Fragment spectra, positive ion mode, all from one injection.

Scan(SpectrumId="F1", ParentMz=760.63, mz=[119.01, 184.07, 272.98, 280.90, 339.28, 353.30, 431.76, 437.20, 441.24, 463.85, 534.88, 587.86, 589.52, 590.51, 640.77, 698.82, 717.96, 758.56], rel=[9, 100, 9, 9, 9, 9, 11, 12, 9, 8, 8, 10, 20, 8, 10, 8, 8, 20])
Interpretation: Tentatively the lipid PC O-35:1 (C43H87NO7P, [M]+). Retention time: 7.6 min.

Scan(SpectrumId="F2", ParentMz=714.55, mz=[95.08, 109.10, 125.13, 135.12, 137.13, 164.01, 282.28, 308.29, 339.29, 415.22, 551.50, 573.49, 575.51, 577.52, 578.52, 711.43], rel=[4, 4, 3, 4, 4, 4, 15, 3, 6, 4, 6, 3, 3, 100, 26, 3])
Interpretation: Best ion formula, uncertain: C40H77NO7P+. A better scan would help confirm this. Retention time: 8.3 min.

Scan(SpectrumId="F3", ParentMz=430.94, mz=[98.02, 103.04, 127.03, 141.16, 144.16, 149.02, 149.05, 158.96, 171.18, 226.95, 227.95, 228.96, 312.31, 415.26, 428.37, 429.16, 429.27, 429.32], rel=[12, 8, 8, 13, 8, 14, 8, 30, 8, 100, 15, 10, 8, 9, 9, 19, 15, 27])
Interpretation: Reads as inorganic or metal-containing ion. A better scan would help confirm this. Retention time: 11.1 min.

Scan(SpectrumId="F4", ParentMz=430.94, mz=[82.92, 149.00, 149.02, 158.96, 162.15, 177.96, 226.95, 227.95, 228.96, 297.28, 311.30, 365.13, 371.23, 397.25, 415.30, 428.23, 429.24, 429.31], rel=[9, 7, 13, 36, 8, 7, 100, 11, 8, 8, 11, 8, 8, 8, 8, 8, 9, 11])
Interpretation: Reads as inorganic or metal-containing ion. A better scan would help confirm this. Retention time: 11.6 min.

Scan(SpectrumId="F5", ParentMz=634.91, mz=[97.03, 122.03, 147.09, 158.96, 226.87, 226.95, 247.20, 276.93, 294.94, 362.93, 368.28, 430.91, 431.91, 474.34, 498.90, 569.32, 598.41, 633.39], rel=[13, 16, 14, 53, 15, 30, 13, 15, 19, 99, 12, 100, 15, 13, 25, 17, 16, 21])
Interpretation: Reads as inorganic or metal-containing ion. Retention time: 12.0 min.

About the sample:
Source: Pseudomonas
MS platform: maXis
Preparation in this study: Bacterial cultures extracted with ethyl acetate or methanol; LC-MS on a maXis qTOF.
Study design: Pseudomonas isolates from human cystic fibrosis lungs were cultured and extracted with ethyl acetate or methanol for metabolomics. Controls are solvent or medium blanks. The design compares extraction solvents across isolates.
This injection: extract: methanol
Title: Pseudomonas Isolates HumanLung CF
